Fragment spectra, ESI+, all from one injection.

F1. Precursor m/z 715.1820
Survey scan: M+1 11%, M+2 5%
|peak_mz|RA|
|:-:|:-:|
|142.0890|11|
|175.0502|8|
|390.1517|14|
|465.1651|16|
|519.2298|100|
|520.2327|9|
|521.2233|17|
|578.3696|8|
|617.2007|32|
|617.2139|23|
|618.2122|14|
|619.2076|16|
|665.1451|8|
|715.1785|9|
[M+H]+ of C22H44N4O14P2S2; best candidate, uncertain: Pantethine 4',4''-diphosphate, CC(C)(COP(=O)(O)O)C(O)C(=O)NCCC(=O)NCCSSCCNC(=O)CCNC(=O)C(O)C(C)(C)COP(=O)(O)O. tR 693 s. CE 15.
Ranked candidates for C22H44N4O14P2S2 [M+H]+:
Pantethine 4',4''-diphosphate, CC(C)(COP(=O)(O)O)C(O)C(=O)NCCC(=O)NCCSSCCNC(=O)CCNC(=O)C(O)C(C)(C)COP(=O)(O)O: 68%
something else: 32%

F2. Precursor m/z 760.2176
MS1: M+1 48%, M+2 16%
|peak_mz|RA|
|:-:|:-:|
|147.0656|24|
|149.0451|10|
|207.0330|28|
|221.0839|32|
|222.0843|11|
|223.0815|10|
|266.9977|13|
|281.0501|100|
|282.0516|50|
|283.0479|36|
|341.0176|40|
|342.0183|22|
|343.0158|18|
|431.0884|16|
Likely siloxane background ion. tR 949 s. CE 15.

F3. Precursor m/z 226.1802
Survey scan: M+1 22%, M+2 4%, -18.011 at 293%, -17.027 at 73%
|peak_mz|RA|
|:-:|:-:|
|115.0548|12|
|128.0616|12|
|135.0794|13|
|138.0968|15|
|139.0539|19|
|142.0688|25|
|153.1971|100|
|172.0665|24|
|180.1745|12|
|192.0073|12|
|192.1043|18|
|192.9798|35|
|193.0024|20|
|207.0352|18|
Best ion formula, uncertain: C13H24NO2+. Much of the strong signal is not assigned to this ion. tR 1001 s. CE 15.

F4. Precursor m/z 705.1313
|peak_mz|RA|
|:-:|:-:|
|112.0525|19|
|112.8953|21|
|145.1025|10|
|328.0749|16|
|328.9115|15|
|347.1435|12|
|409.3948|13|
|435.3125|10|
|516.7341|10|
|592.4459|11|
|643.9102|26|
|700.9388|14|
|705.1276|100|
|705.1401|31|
Low-mass fragments fit 145.1025 C11H13+. Formula: undetermined. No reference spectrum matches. The spectrum may be mixed. tR 1264 s. CE 15.

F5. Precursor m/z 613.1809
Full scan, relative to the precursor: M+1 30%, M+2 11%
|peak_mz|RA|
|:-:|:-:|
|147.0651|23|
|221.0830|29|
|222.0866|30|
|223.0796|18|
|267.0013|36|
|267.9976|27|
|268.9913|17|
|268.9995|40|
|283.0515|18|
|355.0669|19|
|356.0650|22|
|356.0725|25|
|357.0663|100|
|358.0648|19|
Formula: undetermined. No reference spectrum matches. tR 1004 s. CE 15.

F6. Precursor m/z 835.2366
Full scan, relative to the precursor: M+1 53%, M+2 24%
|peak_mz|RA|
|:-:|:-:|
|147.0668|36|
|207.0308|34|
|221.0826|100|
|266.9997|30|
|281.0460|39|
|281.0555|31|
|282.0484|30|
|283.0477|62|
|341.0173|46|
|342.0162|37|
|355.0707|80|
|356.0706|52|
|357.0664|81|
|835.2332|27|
Likely siloxane background ion. tR 1333 s. CE 15.

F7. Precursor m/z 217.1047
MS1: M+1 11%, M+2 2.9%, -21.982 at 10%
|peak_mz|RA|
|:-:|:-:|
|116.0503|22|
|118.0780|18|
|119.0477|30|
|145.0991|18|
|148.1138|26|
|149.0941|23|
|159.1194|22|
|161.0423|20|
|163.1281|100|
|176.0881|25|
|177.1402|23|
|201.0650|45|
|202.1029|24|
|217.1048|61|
Neutral losses: C4H8 to 161.0423. Formula: undetermined. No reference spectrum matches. tR 1349 s. CE 15.

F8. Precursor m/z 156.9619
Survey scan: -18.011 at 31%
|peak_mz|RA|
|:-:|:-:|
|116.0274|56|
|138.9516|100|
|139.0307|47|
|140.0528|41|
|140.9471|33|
Neutral losses: H2O to 138.9516. Best ion formula, uncertain: C2H5O4S2+. Much of the strong signal is not assigned to this ion. tR 813 s. CE 15.

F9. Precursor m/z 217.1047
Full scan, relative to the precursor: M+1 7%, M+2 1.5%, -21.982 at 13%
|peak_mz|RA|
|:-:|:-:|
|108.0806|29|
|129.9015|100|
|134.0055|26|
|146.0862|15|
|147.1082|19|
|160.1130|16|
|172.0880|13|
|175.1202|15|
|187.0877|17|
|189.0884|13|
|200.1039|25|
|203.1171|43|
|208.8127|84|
Low-mass fragments fit 108.0806 C7H10N+. Formula: undetermined. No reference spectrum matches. tR 1474 s. CE 15.

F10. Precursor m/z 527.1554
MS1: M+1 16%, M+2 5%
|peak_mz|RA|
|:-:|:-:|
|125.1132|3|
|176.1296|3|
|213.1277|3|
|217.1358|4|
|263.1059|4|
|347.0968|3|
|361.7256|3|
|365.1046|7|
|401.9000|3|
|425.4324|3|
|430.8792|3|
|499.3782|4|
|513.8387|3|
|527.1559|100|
Neutral losses: C6H10O5 to 365.1046, C6H12O6 to 347.0968. Best ion formula, uncertain: C18H32NaO16+. tR 756 s. CE 15.

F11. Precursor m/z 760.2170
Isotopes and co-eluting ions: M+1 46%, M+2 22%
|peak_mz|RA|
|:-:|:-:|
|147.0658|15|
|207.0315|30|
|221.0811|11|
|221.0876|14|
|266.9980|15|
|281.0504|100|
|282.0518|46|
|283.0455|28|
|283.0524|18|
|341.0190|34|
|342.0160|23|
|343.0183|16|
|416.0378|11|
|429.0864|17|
Likely siloxane background ion. tR 675 s. CE 15.

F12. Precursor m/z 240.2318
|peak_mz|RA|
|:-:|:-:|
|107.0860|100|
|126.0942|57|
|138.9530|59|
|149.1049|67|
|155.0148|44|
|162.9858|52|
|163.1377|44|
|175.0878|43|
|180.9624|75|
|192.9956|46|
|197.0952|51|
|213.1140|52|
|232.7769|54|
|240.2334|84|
Best ion formula, uncertain: C15H30NO+. Much of the strong signal is not assigned to this ion. The spectrum may be mixed. tR 853 s. CE 15.

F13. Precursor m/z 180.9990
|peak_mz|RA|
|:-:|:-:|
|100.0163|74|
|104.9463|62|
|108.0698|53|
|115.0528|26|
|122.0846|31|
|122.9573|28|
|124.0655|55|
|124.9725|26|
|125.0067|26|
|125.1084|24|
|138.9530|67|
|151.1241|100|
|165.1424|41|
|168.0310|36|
Neutral losses: C3H6 to 138.9530. Formula: undetermined. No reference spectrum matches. The spectrum may be mixed. tR 887 s. CE 15.

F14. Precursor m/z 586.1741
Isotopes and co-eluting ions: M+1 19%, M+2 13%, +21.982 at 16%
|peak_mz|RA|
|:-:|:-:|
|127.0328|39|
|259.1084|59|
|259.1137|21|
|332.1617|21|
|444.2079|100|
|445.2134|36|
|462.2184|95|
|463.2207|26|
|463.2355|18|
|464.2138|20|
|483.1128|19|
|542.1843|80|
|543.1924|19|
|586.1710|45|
Neutral losses: CO2 to 542.1843. Formula: undetermined. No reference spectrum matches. tR 699 s. CE 15.

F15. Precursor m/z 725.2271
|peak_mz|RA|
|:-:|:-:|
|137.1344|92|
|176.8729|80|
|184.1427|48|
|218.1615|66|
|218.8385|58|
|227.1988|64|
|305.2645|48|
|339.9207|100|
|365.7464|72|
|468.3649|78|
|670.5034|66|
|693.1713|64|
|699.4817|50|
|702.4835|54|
Best ion formula, uncertain: C33H41O18+. Much of the strong signal is not assigned to this ion. The spectrum may be mixed. tR 1208 s. CE 15.

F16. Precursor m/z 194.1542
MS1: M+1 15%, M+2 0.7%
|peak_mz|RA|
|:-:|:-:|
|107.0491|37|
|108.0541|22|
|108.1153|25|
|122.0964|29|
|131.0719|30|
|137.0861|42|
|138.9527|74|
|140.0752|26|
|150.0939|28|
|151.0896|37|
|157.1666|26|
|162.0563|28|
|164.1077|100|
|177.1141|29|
Fragments: 164.1077 C10H14NO+, 122.0964 C8H12N+, 107.0491 C7H7O+. Best ion formula, uncertain: C12H20NO+. Much of the strong signal is not assigned to this ion. tR 673 s. CE 15.

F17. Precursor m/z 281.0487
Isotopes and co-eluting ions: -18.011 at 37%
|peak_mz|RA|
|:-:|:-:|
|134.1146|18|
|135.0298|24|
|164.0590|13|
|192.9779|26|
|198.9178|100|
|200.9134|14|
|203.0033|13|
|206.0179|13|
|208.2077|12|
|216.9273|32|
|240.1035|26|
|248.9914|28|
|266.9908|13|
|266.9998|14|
Neutral losses: C2H5NO2 to 206.0179, C6H6 to 203.0033. Formula: undetermined. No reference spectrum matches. tR 720 s. CE 15.

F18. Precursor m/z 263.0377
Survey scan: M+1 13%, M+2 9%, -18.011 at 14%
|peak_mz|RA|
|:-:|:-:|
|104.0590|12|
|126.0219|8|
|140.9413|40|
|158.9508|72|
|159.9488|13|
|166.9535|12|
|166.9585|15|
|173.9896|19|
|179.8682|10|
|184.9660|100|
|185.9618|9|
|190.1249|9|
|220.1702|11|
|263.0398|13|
Formula: undetermined. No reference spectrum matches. tR 770 s. CE 15.

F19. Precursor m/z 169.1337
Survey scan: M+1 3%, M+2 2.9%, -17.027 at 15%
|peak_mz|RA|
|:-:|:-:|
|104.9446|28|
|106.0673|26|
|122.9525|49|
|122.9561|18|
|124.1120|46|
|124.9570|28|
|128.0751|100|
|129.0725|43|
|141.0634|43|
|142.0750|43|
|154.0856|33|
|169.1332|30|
Neutral losses: CH3NO to 124.1120. Low-mass fragments fit 124.1120 C8H14N+. Formula: undetermined. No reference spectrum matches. tR 924 s. CE 15.

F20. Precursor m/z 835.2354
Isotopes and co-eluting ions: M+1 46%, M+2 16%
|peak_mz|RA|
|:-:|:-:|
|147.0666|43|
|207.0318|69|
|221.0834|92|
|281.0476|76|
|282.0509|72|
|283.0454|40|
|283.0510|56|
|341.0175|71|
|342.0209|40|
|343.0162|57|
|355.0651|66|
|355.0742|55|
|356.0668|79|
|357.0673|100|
Likely siloxane background ion. tR 1384 s. CE 15.

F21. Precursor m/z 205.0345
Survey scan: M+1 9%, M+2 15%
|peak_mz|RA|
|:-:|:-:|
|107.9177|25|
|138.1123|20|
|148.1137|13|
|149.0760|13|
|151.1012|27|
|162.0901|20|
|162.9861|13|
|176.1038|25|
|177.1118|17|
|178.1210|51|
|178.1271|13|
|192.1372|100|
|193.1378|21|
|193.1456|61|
Formula: undetermined. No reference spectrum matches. tR 838 s. CE 15.

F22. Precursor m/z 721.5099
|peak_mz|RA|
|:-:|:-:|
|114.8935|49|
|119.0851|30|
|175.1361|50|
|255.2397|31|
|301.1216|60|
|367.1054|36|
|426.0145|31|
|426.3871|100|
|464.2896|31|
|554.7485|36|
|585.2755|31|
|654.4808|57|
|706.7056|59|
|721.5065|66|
Low-mass fragments fit 119.0851 C9H11+. Formula: undetermined. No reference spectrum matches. The spectrum may be mixed. tR 1125 s. CE 15.

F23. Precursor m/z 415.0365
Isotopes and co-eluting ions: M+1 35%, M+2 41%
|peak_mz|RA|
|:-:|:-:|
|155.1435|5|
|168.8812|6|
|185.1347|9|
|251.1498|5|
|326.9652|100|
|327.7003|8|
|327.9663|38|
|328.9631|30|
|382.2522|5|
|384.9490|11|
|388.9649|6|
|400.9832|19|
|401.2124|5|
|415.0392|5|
Formula candidates: C16H16ClN2O7S+ (38% of fragment height). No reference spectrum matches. tR 1061 s. CE 15.

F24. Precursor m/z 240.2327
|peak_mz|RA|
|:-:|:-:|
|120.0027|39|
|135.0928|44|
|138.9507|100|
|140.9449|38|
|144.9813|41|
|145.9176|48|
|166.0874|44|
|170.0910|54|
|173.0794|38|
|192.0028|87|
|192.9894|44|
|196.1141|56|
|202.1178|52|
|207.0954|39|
Formula: undetermined. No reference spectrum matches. The spectrum may be mixed. tR 911 s. CE 15.

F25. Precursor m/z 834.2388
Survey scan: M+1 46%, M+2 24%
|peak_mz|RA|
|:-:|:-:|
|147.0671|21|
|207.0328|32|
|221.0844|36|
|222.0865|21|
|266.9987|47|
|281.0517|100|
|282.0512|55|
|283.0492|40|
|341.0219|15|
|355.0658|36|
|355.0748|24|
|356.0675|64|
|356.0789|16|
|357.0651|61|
Likely siloxane background ion. tR 700 s. CE 15.

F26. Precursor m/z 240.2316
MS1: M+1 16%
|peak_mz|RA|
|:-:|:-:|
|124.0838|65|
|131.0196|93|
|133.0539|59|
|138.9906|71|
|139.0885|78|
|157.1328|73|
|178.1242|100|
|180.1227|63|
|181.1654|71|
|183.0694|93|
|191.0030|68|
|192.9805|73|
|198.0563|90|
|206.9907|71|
Best ion formula, uncertain: C15H30NO+. Much of the strong signal is not assigned to this ion. tR 766 s. CE 15.

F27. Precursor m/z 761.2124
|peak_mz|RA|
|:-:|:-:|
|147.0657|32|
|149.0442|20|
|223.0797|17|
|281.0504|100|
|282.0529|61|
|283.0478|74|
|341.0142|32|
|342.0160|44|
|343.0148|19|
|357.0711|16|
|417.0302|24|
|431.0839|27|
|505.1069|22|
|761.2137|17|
Likely siloxane background ion. A better scan would help confirm this. The spectrum may be mixed. tR 1223 s. CE 15.

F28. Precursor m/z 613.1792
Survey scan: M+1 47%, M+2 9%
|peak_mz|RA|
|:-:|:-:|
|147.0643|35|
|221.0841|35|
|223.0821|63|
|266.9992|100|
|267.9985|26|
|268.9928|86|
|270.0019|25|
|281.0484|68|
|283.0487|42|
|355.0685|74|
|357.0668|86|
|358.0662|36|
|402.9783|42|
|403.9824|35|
Formula candidates: C19H38N2O18P+ (97% of fragment height). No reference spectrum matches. tR 1143 s. CE 15.

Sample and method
Instrument: Waters SYNAPT G2-S
